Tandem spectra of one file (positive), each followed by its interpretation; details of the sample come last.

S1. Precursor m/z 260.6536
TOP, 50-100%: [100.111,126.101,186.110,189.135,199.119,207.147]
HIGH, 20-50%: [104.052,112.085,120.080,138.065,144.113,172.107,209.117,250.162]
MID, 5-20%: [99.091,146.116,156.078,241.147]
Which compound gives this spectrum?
No formula scored well. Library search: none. RT = 1.6 min

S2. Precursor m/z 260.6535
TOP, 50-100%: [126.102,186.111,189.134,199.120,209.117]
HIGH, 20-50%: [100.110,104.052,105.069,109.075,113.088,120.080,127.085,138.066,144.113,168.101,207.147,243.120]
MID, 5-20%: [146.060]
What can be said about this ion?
No formula scored well. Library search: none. RT = 1.7 min

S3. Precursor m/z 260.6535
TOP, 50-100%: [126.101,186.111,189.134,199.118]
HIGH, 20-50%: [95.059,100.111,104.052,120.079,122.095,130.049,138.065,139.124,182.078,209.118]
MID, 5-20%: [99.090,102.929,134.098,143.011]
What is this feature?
No formula scored well. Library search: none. RT = 1.8 min

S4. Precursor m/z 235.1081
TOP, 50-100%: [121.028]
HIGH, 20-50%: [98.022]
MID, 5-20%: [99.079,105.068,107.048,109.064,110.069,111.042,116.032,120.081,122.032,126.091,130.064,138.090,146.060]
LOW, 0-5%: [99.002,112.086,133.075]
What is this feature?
By mass alone: 116.032 C4H6NO3+. Candidate ion formulas, none certain: C12H15N2O3+ (score 0.15, explains 81%); C9H19N2O3S+ (score 0.13, explains 83%). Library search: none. RT = 2.0 min

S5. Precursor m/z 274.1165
TOP, 50-100%: [103.053 [C8H7+],105.068 [C8H9+],129.101,274.114 [C14H16N3O3+ precursor]]
HIGH, 20-50%: [98.058 [C5H8NO+],107.050 [C7H7O+],112.086 [C5H10N3+],118.064 [C8H8N+],122.095 [C8H12N+],123.055 [C6H7N2O+],126.036,126.054 [C6H8NO2+],127.086 [C6H11N2O+],148.969,172.061,186.109,189.135,199.056]
What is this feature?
Ion formula probably C14H16N3O3+. A better scan would help confirm this. (p = 0.73). RT = 2.0 min

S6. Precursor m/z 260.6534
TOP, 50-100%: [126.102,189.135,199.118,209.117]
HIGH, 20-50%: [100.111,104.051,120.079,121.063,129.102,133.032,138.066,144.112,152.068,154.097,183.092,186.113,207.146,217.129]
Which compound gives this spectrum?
No formula scored well. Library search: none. RT = 2.0 min

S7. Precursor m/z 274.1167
TOP, 50-100%: [105.069 [C8H9+],110.069 [C5H8N3+],120.079 [C8H10N+],148.972,197.129,274.116 [C14H16N3O3+ precursor]]
HIGH, 20-50%: [95.058 [C5H7N2+],103.053 [C8H7+],110.095 [C7H12N+],114.091 [C6H12NO+],126.054 [C6H8NO2+],126.101 [C6H12N3+],129.100,136.073 [C8H10NO+],156.077,189.137,195.092 [C13H11N2+ loss of CH5NO3],199.117]
Best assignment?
Ion C14H16N3O3+, likely [M+H]+ of C14H15N3O3; structure open. A better scan would help confirm this. (p = 0.70). RT = 2.0 min

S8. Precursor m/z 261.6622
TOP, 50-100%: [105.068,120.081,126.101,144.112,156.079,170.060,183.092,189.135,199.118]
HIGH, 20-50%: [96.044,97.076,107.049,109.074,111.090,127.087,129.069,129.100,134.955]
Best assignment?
No formula scored well. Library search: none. RT = 2.1 min

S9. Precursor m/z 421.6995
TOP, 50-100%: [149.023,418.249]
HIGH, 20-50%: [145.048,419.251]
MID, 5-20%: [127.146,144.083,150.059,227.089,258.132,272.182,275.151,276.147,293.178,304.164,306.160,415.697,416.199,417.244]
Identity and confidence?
By mass alone: 127.146 C9H19+. No formula scored well. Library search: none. RT = 2.5 min

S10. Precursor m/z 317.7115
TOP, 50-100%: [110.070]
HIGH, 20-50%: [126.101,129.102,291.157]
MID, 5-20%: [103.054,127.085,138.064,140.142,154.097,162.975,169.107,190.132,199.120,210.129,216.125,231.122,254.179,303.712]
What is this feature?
No formula scored well. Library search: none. RT = 2.5 min

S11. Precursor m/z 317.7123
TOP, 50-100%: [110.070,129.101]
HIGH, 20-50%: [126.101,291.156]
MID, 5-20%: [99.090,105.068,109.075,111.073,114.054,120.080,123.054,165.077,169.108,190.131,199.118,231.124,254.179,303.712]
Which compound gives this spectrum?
By mass alone: 99.090 C5H11N2+. No formula scored well. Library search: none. RT = 2.5 min

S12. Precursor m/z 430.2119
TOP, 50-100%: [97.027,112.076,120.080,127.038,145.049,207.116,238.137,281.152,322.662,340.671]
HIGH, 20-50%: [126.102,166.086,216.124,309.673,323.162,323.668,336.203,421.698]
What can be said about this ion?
No formula scored well. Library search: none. RT = 2.6 min

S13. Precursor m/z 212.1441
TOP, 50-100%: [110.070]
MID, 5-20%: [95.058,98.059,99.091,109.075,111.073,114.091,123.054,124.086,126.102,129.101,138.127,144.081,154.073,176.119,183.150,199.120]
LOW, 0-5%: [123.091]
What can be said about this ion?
Neutral losses: C5H8 to 144.081. No formula scored well. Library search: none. RT = 2.7 min

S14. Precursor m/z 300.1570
TOP, 50-100%: [105.069 [C8H9+],110.070,120.080 [C8H10N+],129.101,131.049 [C9H7O+],195.093]
HIGH, 20-50%: [98.058 [C5H8NO+],103.053 [C8H7+],106.066 [C7H8N+],112.086,126.101,128.034 [C5H6NO3+],138.067,139.050,155.095,163.106,285.122,291.156]
Best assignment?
Ion formula probably C18H22NO3+. (p = 0.62). RT = 3.4 min

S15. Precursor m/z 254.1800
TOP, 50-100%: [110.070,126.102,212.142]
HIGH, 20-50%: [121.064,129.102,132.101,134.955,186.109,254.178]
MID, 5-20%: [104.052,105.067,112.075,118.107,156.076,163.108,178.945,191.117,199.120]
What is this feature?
No formula scored well. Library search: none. RT = 3.4 min

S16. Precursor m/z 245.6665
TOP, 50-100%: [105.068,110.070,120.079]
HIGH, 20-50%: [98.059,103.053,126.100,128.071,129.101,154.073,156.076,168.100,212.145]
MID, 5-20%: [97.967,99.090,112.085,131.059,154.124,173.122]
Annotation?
No formula scored well. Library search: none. RT = 3.4 min

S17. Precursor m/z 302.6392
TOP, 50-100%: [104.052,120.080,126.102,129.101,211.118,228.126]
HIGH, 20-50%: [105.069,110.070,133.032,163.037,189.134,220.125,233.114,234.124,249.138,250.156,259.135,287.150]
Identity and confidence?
No formula scored well. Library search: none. RT = 3.5 min

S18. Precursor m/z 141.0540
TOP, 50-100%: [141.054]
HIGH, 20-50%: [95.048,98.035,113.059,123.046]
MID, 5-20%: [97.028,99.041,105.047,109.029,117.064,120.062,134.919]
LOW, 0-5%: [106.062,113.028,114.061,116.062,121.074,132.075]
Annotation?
Ion C7H9O3+, likely [M+H]+ of C7H8O3; structure open. RT = 3.5 min

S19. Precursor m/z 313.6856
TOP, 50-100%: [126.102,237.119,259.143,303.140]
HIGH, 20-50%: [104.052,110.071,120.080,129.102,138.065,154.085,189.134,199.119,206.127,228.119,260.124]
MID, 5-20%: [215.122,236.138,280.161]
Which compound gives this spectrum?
No formula scored well. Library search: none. RT = 3.6 min

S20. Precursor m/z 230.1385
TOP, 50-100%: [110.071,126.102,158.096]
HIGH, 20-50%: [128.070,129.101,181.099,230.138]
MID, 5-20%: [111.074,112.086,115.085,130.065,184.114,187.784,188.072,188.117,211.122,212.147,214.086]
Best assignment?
Candidate ion formulas, none certain: C11H20NO4+ (score 0.13, explains 52%). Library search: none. RT = 3.8 min

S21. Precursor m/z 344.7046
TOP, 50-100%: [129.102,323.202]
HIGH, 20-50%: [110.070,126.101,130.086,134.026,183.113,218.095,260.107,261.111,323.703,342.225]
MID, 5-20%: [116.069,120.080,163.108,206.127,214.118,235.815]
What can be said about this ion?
By mass alone: 116.069 C5H10NO2+. No formula scored well. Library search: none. RT = 3.8 min

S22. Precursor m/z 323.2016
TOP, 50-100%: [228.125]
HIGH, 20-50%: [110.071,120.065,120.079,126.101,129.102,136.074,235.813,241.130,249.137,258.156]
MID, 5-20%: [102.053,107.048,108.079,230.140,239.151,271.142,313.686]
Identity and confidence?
By mass alone: 102.053 C4H8NO2+. No formula scored well. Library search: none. RT = 3.8 min

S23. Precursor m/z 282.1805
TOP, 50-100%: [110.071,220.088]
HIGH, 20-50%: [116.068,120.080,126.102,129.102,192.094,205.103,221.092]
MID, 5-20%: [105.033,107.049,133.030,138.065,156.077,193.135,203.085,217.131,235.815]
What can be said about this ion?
By mass alone: 116.068 C5H10NO2+. No formula scored well. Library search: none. RT = 3.8 min

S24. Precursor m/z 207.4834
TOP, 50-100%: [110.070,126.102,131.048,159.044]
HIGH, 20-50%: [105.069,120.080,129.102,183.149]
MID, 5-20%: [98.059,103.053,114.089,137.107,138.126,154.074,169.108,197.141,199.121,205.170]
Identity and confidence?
No formula scored well. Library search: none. RT = 3.9 min

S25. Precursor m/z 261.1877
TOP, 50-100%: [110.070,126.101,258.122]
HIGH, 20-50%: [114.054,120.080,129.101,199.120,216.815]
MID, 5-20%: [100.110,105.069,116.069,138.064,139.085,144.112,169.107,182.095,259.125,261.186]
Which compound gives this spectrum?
By mass alone: 100.110 C6H14N+. No formula scored well. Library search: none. RT = 4.0 min

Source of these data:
Species: Photorhabdus or Xenorhabdus
Instrument: impact
Preparation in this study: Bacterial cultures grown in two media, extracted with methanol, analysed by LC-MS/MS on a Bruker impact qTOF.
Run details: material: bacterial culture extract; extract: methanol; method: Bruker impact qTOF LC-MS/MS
Title: PhotoXeno Thai screen
MassIVE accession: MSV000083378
